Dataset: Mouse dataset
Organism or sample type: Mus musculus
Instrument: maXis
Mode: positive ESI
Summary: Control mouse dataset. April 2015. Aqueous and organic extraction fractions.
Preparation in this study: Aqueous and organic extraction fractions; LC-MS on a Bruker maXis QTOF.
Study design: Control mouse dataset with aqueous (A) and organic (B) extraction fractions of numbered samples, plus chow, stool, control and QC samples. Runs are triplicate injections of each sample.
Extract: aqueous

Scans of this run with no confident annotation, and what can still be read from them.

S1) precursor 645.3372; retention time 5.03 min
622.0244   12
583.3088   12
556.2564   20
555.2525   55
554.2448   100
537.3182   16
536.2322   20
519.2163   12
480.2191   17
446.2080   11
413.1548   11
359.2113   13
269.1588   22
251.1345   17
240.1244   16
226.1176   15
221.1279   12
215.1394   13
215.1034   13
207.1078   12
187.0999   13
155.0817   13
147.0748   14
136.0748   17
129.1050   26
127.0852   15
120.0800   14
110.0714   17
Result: Small ions: 147.0748 C5H11N2O3+, 120.0800 C8H10N+.

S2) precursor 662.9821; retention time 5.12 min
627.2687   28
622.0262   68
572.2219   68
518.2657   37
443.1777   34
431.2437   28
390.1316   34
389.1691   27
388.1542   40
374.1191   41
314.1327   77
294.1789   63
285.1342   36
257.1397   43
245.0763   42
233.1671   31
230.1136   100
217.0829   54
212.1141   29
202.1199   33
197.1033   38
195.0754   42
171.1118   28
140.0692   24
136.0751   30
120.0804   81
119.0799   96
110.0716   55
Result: Small ions: 120.0804 C8H10N+, 119.0799 C4H11N2O2+. Commonly read as 120.0804 (phenylalanine immonium), though other structures fit.

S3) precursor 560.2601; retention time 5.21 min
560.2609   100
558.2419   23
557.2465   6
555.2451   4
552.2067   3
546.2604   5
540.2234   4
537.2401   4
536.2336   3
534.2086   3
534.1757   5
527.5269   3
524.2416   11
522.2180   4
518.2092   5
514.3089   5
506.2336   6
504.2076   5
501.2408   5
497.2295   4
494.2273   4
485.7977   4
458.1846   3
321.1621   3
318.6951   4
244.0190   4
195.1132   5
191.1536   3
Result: Formula candidates: C26H43NO10P+, score 0.35.

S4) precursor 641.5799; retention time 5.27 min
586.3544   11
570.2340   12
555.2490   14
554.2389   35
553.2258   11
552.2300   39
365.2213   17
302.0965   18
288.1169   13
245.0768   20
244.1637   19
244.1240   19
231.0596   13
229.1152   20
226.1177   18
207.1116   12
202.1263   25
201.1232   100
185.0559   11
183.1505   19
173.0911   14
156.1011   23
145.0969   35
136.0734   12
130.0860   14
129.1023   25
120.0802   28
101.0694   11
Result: Small ions: 120.0802 C8H10N+, 101.0694 C4H9N2O+. Commonly read as 120.0802 (phenylalanine immonium), though other structures fit.

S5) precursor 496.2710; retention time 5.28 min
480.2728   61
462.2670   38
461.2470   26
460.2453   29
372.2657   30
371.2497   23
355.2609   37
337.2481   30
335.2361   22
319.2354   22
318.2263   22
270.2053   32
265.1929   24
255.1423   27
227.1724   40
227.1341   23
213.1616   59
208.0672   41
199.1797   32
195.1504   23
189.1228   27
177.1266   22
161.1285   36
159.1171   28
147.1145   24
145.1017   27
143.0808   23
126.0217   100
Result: Ion formula probably C26H42NO6S+. Likely class: Steroids and steroid derivatives.
Peaks: 126.0217 C2H8NO3S+ | 145.1017 C11H13+ | 159.1171 C12H15+ | 177.1266 C12H17O+ | 213.1616 C16H21+ | 255.1423 C14H23O2S+ | 265.1929 C20H25+ | 270.2053 C15H28NO3+ | 318.2263 C16H32NO5+ | 335.2361 C24H31O+ | 355.2609 C24H35O2+

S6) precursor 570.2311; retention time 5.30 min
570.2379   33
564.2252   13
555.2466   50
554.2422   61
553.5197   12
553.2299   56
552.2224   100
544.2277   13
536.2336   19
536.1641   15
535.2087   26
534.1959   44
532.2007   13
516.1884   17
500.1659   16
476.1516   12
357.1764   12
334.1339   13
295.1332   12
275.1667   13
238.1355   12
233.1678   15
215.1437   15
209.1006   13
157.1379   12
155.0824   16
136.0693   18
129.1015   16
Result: Ion formula probably C30H36NO10+.

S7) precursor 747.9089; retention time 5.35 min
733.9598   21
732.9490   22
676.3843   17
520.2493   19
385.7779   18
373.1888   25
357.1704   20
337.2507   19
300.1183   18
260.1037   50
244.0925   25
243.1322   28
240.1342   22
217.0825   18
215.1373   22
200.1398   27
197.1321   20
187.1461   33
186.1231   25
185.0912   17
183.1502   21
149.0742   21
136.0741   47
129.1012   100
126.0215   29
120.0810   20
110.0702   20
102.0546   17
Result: Small ions: 120.0810 C8H10N+, 102.0546 C4H8NO2+. Commonly read as 120.0810 (phenylalanine immonium), though other structures fit.

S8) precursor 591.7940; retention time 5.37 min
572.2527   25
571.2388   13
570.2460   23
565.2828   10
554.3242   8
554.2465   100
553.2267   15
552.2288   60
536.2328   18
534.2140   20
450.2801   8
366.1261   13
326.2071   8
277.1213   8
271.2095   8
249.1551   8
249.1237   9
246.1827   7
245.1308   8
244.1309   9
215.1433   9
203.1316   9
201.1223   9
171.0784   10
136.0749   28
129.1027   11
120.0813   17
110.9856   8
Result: Small ions: 120.0813 C8H10N+. Commonly read as 120.0813 (phenylalanine immonium), though other structures fit.

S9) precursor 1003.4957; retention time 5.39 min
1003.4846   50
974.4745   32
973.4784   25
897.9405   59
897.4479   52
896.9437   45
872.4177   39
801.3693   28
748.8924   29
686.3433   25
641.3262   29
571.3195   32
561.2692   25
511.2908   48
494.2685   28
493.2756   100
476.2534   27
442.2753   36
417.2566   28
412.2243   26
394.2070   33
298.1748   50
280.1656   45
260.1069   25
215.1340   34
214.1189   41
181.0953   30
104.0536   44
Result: Mass differences fit CH2O to 973.4784.

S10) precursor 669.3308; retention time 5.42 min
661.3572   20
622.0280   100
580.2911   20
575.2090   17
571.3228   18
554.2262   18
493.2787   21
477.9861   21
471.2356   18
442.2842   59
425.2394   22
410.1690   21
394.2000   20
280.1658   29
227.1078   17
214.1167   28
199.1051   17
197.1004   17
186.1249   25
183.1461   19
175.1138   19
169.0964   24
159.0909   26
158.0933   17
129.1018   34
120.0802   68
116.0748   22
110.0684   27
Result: Small ions: 159.0909 C10H11N2+, 120.0802 C8H10N+. Commonly read as 159.0909 (tryptophan immonium), 120.0802 (phenylalanine immonium), though other structures fit.

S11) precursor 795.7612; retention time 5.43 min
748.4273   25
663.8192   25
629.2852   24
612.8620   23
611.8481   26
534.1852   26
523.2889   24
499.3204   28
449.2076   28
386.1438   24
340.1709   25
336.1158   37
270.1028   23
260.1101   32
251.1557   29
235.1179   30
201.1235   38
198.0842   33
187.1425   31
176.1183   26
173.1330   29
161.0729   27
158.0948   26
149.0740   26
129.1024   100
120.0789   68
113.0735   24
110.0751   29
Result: Small ions: 173.1330 C13H17+.

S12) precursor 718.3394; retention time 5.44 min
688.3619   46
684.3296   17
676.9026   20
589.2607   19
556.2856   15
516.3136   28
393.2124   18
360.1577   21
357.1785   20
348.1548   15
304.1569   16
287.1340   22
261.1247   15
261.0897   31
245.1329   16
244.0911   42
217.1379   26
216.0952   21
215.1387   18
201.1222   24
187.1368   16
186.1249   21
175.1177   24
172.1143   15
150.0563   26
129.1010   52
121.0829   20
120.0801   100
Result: Mass differences fit C6H10O5 to 556.2856. Small ions: 120.0801 C8H10N+. Commonly read as 120.0801 (phenylalanine immonium), though other structures fit.

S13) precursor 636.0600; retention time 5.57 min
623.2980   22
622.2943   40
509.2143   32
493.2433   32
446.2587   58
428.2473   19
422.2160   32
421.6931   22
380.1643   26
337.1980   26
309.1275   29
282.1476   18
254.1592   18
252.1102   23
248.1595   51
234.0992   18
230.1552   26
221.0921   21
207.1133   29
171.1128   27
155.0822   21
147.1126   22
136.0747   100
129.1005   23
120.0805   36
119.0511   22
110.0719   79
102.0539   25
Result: Small ions: 120.0805 C8H10N+, 102.0539 C4H8NO2+. Commonly read as 120.0805 (phenylalanine immonium), though other structures fit.

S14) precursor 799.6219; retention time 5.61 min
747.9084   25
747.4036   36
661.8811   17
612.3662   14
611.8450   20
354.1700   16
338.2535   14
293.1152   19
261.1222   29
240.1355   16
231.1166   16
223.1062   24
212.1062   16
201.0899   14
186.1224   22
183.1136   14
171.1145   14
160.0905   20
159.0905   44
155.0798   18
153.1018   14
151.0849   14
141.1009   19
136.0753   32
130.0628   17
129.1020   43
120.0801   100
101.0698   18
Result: Small ions: 120.0801 C8H10N+, 101.0698 C4H9N2O+. Commonly read as 120.0801 (phenylalanine immonium), though other structures fit.

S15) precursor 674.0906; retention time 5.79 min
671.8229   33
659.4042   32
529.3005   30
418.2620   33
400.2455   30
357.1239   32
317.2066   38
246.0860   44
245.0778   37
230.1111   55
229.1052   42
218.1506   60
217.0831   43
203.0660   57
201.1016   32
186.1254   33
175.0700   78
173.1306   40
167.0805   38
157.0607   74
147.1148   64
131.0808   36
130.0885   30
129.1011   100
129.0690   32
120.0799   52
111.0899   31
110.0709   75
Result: Small ions: 129.0690 C10H9+, 120.0799 C8H10N+. Commonly read as 120.0799 (phenylalanine immonium), though other structures fit.
